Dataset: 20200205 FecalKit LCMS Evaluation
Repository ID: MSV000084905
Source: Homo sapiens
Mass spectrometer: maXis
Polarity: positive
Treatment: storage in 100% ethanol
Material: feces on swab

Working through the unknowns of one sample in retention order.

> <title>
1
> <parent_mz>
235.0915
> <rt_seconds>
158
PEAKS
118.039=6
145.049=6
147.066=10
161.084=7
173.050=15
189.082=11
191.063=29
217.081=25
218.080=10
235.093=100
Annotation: No formula scored well. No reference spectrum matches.

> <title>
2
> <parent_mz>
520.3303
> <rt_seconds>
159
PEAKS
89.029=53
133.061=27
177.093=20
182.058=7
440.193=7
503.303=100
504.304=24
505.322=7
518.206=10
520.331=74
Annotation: Best ion formula, uncertain: C30H42N5O3+. (p = 0.66).
Peak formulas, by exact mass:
- 133.061 C4H9N2O3+
- 503.303 C30H39N4O3+
- 520.331 C30H42N5O3+ precursor

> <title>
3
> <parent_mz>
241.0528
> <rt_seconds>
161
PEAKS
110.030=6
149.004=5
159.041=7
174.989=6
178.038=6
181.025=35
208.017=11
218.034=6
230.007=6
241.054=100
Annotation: No formula scored well. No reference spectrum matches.

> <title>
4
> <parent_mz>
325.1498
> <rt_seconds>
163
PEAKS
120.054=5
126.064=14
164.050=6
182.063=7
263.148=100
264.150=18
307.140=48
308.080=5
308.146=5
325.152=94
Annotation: Formula candidates: C13H25O9+ 0.67. If right, neutral C13H24O9, [M+H]+. Under C13H25O9+: main product ions: 307.140 C13H23O8+, 263.148 C12H23O6+. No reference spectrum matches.

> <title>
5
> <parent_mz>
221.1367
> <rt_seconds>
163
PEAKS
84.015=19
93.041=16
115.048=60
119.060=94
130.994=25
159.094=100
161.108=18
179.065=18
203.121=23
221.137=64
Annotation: No formula scored well. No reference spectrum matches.

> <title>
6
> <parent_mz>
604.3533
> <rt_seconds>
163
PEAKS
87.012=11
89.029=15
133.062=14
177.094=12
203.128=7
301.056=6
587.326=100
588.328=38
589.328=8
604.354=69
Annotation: Losses from the precursor: NH3 to 587.326. Formula candidates: C28H57NNaO7P2+ 0.15. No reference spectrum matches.

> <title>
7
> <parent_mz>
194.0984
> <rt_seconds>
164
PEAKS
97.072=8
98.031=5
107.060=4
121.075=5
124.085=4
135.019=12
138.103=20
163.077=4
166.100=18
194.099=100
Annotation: No formula scored well. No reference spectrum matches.

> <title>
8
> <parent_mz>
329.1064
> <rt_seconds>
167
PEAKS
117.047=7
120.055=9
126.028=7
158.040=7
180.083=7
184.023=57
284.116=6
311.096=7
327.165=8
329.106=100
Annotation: By mass alone: 120.055 C6H6N3+. No formula scored well. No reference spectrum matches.

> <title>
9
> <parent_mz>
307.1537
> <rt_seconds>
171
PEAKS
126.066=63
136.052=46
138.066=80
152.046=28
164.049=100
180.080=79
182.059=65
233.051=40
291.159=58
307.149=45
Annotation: By mass alone: 138.066 C6H8N3O+, 126.066 C5H8N3O+. No formula scored well. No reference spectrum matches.

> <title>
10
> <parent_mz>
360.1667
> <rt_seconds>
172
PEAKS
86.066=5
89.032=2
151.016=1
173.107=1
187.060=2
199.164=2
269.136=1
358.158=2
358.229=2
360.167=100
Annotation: By mass alone: 173.107 C11H13N2+. No formula scored well. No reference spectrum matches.

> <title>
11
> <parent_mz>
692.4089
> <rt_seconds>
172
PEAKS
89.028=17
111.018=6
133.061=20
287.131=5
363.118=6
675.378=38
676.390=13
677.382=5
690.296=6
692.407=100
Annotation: Losses from the precursor: NH3 to 675.378. By mass alone: 111.018 C4H3N2O2+. No formula scored well. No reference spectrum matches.

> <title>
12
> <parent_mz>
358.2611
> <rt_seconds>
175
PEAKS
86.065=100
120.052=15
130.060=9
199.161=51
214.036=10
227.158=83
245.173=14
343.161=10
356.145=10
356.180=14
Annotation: No formula scored well. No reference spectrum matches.

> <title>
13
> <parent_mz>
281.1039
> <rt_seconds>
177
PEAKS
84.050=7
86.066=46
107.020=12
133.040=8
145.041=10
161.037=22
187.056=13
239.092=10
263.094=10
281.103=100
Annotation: Losses from the precursor: C2H2O to 239.092. No formula scored well. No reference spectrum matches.

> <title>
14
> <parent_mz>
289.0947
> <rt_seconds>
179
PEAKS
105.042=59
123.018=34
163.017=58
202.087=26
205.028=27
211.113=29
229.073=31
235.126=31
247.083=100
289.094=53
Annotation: Losses from the precursor: C2H2O to 247.083, C2H4O2 to 229.073. No formula scored well. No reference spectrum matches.

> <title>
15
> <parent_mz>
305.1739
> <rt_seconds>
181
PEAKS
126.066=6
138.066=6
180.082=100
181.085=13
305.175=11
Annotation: By mass alone: 126.066 C5H8N3O+. Formula candidates: C14H21N6O2+ 0.10. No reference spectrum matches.

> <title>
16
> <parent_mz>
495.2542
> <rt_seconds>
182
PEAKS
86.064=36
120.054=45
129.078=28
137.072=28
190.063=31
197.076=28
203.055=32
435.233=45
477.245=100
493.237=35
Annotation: No formula scored well. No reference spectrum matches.

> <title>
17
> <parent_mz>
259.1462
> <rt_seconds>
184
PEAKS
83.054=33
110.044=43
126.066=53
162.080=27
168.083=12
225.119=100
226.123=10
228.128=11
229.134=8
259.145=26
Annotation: Losses from the precursor: C3H9NO2 to 168.083. No formula scored well. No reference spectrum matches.

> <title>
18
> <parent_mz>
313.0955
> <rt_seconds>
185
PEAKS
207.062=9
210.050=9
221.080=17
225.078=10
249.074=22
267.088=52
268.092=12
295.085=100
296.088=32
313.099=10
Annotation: Best ion formula, uncertain: C15H13N4O4+. Another ion of the same compound would help confirm this.

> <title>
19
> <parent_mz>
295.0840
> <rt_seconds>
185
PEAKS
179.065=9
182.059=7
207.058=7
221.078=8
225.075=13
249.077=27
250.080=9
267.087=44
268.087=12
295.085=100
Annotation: Losses from the precursor: CO to 267.087, CH2O2 to 249.077. No formula scored well. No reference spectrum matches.

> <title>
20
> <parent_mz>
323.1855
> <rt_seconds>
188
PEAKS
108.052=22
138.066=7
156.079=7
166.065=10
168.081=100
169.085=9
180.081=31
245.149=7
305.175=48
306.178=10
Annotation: Best ion formula, uncertain: C18H27O5+. Another ion of the same compound would help confirm this. Much of the strong signal is not assigned to this ion.

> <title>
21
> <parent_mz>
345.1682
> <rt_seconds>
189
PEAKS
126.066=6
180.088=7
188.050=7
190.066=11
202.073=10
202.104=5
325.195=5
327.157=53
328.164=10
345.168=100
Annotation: Best ion formula, uncertain: C18H26NaO5+. This scan alone may not settle the call. (p = 0.83).
Peak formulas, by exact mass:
- 327.157 C18H24NaO4+
- 328.164 C18H25NaO4+•

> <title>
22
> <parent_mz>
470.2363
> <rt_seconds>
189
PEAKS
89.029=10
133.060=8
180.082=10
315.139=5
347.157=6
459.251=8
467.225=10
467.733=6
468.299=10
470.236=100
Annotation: No formula scored well. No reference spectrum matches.

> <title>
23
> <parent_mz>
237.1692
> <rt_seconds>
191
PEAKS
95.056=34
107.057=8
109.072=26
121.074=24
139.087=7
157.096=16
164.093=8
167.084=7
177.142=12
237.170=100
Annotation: No formula scored well. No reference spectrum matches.

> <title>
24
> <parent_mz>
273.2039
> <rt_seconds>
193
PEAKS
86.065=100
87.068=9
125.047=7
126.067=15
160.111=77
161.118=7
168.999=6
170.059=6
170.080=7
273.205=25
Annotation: No formula scored well. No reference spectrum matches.

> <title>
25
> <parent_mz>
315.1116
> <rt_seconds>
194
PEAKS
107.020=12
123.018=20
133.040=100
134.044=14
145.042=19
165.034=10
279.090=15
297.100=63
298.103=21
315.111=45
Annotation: Losses from the precursor: H2O to 297.100. By mass alone: 123.018 C5H3N2O2+. Formula candidates: C14H20ClN2O4+ 0.21; C13H20N2O5P+ 0.12. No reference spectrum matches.

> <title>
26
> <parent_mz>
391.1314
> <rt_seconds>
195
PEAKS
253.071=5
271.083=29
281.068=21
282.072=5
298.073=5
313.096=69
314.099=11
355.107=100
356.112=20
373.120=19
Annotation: Losses from the precursor: H2O to 373.120, 2 H2O to 355.107. No formula scored well. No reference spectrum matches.

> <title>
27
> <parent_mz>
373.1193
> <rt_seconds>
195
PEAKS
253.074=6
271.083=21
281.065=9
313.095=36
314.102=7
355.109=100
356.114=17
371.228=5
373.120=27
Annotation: Best ion formula, uncertain: C22H17N2O4+. (p = 0.63).
Peak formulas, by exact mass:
- 271.083 C15H13NO4+•
- 313.095 C20H13N2O2+
- 355.109 C22H15N2O3+
- 373.120 C22H17N2O4+ precursor

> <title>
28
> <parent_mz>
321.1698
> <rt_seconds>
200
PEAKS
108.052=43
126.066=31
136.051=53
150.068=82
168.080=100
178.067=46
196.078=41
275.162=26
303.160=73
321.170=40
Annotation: Losses from the precursor: CH2O2 to 275.162. By mass alone: 126.066 C5H8N3O+. No formula scored well. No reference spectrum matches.

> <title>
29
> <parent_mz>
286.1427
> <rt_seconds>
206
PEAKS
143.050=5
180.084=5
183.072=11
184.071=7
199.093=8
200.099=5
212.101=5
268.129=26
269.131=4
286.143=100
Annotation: No formula scored well. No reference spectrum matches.

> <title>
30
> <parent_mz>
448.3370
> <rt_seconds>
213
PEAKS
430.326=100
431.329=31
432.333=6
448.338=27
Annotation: Losses from the precursor: H2O to 430.326. Formula candidates: C27H47NO2P+ 0.09. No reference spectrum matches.
